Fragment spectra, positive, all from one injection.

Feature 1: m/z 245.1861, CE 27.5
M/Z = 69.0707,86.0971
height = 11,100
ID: [M+H]+ of C12H24N2O3; a weak lead is H-Leu-Ile-OH, CCC(C)C(NC(=O)C(N)CC(C)C)C(=O)O or something close to it. Likely class: Carboxylic acids and derivatives.
Annotated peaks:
  69.0707 = C5H9+
  86.0971 = C5H12N+
Possible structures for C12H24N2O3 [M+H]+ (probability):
  Isoleucylisoleucine, CCC(C)C(N)C(=O)NC(C(=O)O)C(C)CC, p=6%
  Leucylleucine, CC(C)CC(N)C(=O)NC(CC(C)C)C(=O)O, p=5%
  H-Leu-Ile-OH, CCC(C)C(NC(=O)C(N)CC(C)C)C(=O)O, p=5%
  H-Ile-Leu-OH, CCC(C)C(N)C(=O)NC(CC(C)C)C(=O)O, p=4%
  other, p=80%

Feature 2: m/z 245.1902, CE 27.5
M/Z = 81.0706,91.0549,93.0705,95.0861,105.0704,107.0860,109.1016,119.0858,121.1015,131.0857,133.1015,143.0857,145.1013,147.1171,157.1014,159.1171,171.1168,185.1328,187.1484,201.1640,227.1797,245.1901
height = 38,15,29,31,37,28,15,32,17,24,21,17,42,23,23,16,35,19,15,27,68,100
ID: A weak lead: FA 17:4, C17H26O2, [M+H-H2O]+.
Annotated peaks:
  81.0706 = C6H9+
  91.0549 = C7H7+
  93.0705 = C7H9+
  95.0861 = C7H11+
  105.0704 = C8H9+
  107.0860 = C8H11+
  109.1016 = C8H13+
  119.0858 = C9H11+
  121.1015 = C9H13+
  131.0857 = C10H11+
  133.1015 = C10H13+
  143.0857 = C11H11+
  145.1013 = C11H13+
  147.1171 = C11H15+ (loss of C6H10O)
  157.1014 = C12H13+ (loss of C5H12O)
  159.1171 = C12H15+ (loss of C5H10O)
  171.1168 = C13H15+ (loss of C4H10O)
  185.1328 = C14H17+ (loss of C3H8O)
  187.1484 = C14H19+ (loss of C3H6O)
  201.1640 = C15H21+ (loss of C2H4O)
  227.1797 = C17H23+ (loss of H2O)
  245.1901 = C17H25O+ precursor

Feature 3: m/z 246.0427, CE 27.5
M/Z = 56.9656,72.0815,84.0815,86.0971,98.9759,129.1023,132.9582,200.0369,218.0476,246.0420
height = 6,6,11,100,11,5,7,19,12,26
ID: Losses from the precursor: CO to 218.0476, CH2O2 to 200.0369. Fragments with one fitting formula: 84.0815 C5H10N+. Formula candidates: C9H12NO5S+ (32% of fragment height). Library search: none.

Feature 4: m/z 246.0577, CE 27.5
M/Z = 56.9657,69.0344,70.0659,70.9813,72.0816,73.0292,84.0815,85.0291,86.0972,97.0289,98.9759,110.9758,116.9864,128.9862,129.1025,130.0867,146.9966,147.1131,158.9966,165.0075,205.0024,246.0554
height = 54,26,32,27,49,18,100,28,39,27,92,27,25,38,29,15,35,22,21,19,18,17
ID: Fragments with one fitting formula: 85.0291 C4H5O2+. Formula: undetermined. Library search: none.

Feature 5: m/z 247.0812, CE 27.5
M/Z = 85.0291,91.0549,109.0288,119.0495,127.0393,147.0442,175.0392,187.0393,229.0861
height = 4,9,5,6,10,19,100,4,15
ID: Formula candidates: C10H15O7+ (69% of fragment height). The first would be C10H14O7 as [M+H]+. Assuming C10H15O7+: fragment formulas: 175.0392 C10H7O3+, 147.0442 C9H7O2+, 127.0393 C6H7O3+, 119.0495 C8H7O+, 109.0288 C6H5O2+, 91.0549 C7H7+, 85.0291 C4H5O2+. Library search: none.

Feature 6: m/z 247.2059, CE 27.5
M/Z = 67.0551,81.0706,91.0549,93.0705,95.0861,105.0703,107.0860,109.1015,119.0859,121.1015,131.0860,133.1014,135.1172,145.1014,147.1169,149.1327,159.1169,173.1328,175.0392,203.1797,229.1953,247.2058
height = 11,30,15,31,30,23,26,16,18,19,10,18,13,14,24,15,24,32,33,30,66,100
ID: A weak lead: FA 17:3, C17H28O2, [M+H-H2O]+.
Annotated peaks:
  67.0551 = C5H7+
  81.0706 = C6H9+
  91.0549 = C7H7+
  93.0705 = C7H9+
  95.0861 = C7H11+
  105.0703 = C8H9+
  107.0860 = C8H11+
  109.1015 = C8H13+
  119.0859 = C9H11+
  121.1015 = C9H13+
  131.0860 = C10H11+
  133.1014 = C10H13+
  135.1172 = C10H15+
  145.1014 = C11H13+
  147.1169 = C11H15+
  149.1327 = C11H17+ (loss of C6H10O)
  159.1169 = C12H15+ (loss of C5H12O)
  173.1328 = C13H17+ (loss of C4H10O)
  203.1797 = C15H23+ (loss of C2H4O)
  229.1953 = C17H25+ (loss of H2O)
  247.2058 = C17H27O+ precursor

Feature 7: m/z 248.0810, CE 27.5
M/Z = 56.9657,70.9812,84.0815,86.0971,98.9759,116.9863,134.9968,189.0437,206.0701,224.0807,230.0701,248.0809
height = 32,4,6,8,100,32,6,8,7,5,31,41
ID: Likely calcium adduct ion: CaC8H18NO5+.

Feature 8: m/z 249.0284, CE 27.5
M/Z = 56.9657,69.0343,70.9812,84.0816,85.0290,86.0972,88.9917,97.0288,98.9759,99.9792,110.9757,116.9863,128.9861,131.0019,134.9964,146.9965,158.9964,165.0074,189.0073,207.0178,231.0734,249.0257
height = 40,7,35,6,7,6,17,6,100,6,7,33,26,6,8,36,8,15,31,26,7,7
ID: Likely calcium adduct ion: CaC7H13O7+.

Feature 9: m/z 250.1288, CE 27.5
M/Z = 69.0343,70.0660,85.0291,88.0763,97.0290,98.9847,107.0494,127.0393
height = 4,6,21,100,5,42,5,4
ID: Ion C10H20NO6+, likely [M+H]+ of C10H19NO6; structure open.
Annotated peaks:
  69.0343 = C4H5O+
  70.0660 = C4H8N+
  85.0291 = C4H5O2+
  88.0763 = C4H10NO+
  97.0290 = C5H5O2+
  107.0494 = C7H7O+
  127.0393 = C6H7O3+

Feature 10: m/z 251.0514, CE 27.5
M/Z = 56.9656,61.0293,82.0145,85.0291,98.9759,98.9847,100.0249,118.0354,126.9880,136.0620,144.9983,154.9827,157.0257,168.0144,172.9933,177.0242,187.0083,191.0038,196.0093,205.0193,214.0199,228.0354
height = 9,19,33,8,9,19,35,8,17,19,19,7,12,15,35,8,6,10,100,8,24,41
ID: Fragments with one fitting formula: 136.0620 C5H6N5+, 85.0291 C4H5O2+. Commonly read as 136.0620 (protonated adenine), though other structures fit. Formula: undetermined. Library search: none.

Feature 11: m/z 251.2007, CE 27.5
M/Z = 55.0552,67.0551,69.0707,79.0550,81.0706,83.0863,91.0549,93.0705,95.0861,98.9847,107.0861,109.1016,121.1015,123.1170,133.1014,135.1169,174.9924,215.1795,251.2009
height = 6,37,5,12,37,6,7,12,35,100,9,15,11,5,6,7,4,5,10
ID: Ion formula C16H27O2+; adduct and structure open.
Annotated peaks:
  55.0552 = C4H7+
  67.0551 = C5H7+
  69.0707 = C5H9+
  79.0550 = C6H7+
  81.0706 = C6H9+
  83.0863 = C6H11+
  91.0549 = C7H7+
  93.0705 = C7H9+
  95.0861 = C7H11+
  107.0861 = C8H11+
  109.1016 = C8H13+
  121.1015 = C9H13+
  123.1170 = C9H15+
  133.1014 = C10H13+
  135.1169 = C10H15+
  215.1795 = C16H23+ (loss of 2 H2O)
  251.2009 = C16H27O2+ precursor

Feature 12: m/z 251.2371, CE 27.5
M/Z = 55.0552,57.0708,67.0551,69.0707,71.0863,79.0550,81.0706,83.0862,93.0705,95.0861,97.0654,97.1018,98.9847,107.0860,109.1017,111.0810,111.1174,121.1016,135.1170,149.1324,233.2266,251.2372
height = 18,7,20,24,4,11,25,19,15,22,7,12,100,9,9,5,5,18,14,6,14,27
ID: Ion formula C17H31O+; adduct and structure open.
Annotated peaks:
  55.0552 = C4H7+
  57.0708 = C4H9+
  67.0551 = C5H7+
  69.0707 = C5H9+
  71.0863 = C5H11+
  79.0550 = C6H7+
  81.0706 = C6H9+
  83.0862 = C6H11+
  93.0705 = C7H9+
  95.0861 = C7H11+
  97.0654 = C6H9O+
  97.1018 = C7H13+
  107.0860 = C8H11+
  109.1017 = C8H13+
  111.0810 = C7H11O+
  111.1174 = C8H15+
  121.1016 = C9H13+
  135.1170 = C10H15+
  149.1324 = C11H17+
  233.2266 = C17H29+ (loss of H2O)
  251.2372 = C17H31O+ precursor

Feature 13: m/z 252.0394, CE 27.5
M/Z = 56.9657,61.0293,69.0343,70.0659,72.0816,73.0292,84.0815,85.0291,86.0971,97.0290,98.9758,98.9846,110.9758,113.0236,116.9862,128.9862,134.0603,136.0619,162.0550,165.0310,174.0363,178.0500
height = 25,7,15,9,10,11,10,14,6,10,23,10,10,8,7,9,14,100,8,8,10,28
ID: Fragments with one fitting formula: 136.0619 C5H6N5+, 113.0236 C5H5O3+, 97.0290 C5H5O2+, 85.0291 C4H5O2+. Commonly read as 136.0619 (protonated adenine), though other structures fit. Formula: undetermined. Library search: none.

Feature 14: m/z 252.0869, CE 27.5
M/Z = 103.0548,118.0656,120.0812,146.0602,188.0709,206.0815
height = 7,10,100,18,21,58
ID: [M+H]+ of C12H13NO5, probably n-carboxyacetyl-d-phenylalanine, O=C(O)CC(=O)NC(Cc1ccccc1)C(=O)O. Likely class: Carboxylic acids and derivatives.
Annotated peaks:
  103.0548 = C8H7+
  118.0656 = C8H8N+
  120.0812 = C8H10N+ phenylalanine immonium
  146.0602 = C9H8NO+
  188.0709 = C11H10NO2+ (loss of CH2O2 + H2O)
  206.0815 = C11H12NO3+ (loss of CH2O2)
Possible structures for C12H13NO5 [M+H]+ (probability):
  n-carboxyacetyl-d-phenylalanine, O=C(O)CC(=O)NC(Cc1ccccc1)C(=O)O, p=75%
  other, p=25%

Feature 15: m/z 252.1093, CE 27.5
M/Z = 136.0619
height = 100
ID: [M+H]+ of C10H13N5O3; best candidate, uncertain: Deoxyadenosine, Nc1ncnc2c1ncn2C1CC(O)C(CO)O1.
Annotated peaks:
  136.0619 = C5H6N5+
Possible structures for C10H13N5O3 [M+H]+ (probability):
  Deoxyadenosine, Nc1ncnc2c1ncn2C1CC(O)C(CO)O1, p=56%
  5'-deoxyadenosine, CC1OC(n2cnc3c(N)ncnc32)C(O)C1O, p=5%
  other, p=39%

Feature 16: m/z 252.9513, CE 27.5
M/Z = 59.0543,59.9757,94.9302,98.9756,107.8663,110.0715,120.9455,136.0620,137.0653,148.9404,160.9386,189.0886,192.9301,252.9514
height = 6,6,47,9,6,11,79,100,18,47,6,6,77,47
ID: Reads as inorganic or metal-containing ion.

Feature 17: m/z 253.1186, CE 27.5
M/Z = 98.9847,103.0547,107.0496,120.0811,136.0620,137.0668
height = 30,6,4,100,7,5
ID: [M+H]+ of C12H16N2O4; probably H-Phe-Ser-OH, NC(Cc1ccccc1)C(=O)NC(CO)C(=O)O or a near isomer. Likely class: Carboxylic acids and derivatives.
Annotated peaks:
  103.0547 = C8H7+
  107.0496 = C7H7O+
  120.0811 = C8H10N+
Possible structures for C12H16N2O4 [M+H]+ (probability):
  H-Phe-Ser-OH, NC(Cc1ccccc1)C(=O)NC(CO)C(=O)O, p=74%
  other, p=26%

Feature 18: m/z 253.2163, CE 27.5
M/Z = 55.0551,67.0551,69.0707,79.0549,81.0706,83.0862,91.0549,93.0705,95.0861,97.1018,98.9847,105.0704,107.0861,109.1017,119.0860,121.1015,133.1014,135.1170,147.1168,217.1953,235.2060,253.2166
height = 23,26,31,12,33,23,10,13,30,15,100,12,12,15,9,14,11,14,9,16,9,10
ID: Ion formula C16H29O2+; adduct and structure open.
Annotated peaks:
  55.0551 = C4H7+
  67.0551 = C5H7+
  69.0707 = C5H9+
  79.0549 = C6H7+
  81.0706 = C6H9+
  83.0862 = C6H11+
  91.0549 = C7H7+
  93.0705 = C7H9+
  95.0861 = C7H11+
  97.1018 = C7H13+
  105.0704 = C8H9+
  107.0861 = C8H11+
  109.1017 = C8H13+
  119.0860 = C9H11+
  121.1015 = C9H13+
  133.1014 = C10H13+
  135.1170 = C10H15+
  217.1953 = C16H25+ (loss of 2 H2O)
  235.2060 = C16H27O+ (loss of H2O)
  253.2166 = C16H29O2+ precursor

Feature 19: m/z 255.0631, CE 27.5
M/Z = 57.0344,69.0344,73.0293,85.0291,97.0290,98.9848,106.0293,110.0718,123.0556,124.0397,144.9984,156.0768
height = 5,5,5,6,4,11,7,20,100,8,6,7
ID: Fragments with one fitting formula: 124.0397 C6H6NO2+, 123.0556 C6H7N2O+, 110.0718 C5H8N3+, 85.0291 C4H5O2+. Commonly read as 110.0718 (histidine immonium), though other structures fit. Formula: undetermined. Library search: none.

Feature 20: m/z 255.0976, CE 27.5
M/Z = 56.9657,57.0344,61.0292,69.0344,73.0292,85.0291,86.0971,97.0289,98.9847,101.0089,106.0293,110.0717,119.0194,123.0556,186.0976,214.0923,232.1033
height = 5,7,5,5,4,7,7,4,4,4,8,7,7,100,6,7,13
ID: [M]+ of C11H15N2O5, probably Nicotinamide riboside, NC(=O)c1ccc[n+](C2OC(CO)C(O)C2O)c1. Likely class: Organooxygen compounds.
Annotated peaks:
  57.0344 = C3H5O+
  61.0292 = C2H5O2+
  69.0344 = C4H5O+
  73.0292 = C3H5O2+
  85.0291 = C4H5O2+
  86.0971 = C5H12N+
  97.0289 = C5H5O2+
  106.0293 = C6H4NO+
  123.0556 = C6H7N2O+
Possible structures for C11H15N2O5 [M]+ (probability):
  Nicotinamide riboside, NC(=O)c1ccc[n+](C2OC(CO)C(O)C2O)c1, p=83%
  other, p=17%

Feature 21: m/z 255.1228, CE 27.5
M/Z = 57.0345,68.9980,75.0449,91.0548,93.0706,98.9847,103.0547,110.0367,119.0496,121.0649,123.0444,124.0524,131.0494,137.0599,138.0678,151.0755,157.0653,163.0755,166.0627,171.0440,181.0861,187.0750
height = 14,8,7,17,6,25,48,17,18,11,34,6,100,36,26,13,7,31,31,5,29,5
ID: Ion C13H19O5+, likely [M+H]+ of C13H18O5; structure open.
Annotated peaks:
  57.0345 = C3H5O+
  68.9980 = C3HO2+
  75.0449 = C3H7O2+
  91.0548 = C7H7+
  93.0706 = C7H9+
  103.0547 = C8H7+
  110.0367 = C6H6O2+•
  119.0496 = C8H7O+
  121.0649 = C8H9O+
  123.0444 = C7H7O2+
  131.0494 = C9H7O+
  137.0599 = C8H9O2+
  138.0678 = C8H10O2+•
  151.0755 = C9H11O2+
  157.0653 = C11H9O+ (loss of C2H10O4)
  163.0755 = C10H11O2+ (loss of C3H8O3)
  166.0627 = C9H10O3+•
  171.0440 = C11H7O2+ (loss of C2H12O3)
  181.0861 = C10H13O3+ (loss of C3H6O2)
  187.0750 = C12H11O2+ (loss of CH8O3)

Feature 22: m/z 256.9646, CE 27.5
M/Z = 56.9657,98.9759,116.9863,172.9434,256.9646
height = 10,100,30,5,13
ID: Reads as inorganic or metal-containing ion.

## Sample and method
Study organism: Arundina graminifolia
Mass spectrometer: Q Exactive
Dataset: Reference metabolome of Arundina graminifolia, several tissues, redundant spectra removed
